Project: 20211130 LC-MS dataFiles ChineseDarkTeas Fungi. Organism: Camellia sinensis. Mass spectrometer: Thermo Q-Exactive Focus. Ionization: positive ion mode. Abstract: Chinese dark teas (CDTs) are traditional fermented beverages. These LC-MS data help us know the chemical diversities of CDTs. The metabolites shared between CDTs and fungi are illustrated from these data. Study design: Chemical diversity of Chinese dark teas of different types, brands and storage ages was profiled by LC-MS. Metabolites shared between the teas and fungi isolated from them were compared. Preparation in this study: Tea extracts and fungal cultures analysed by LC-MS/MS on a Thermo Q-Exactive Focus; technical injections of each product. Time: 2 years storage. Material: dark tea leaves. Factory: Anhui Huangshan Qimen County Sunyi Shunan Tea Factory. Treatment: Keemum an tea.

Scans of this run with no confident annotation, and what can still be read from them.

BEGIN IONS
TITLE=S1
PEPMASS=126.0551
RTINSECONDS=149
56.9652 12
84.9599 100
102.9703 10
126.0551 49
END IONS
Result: Ion formula C6H8NO2+; adduct and structure open. Much of the strong signal is not assigned to this ion.

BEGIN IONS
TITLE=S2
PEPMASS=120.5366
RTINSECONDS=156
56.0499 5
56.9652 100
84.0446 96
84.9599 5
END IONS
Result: Unknown.

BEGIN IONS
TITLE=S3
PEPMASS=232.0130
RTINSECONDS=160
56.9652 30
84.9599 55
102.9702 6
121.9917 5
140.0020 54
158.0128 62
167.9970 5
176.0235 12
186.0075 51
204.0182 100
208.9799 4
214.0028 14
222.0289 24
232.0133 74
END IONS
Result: Likely calcium adduct ion: CaC6H10NO6+.
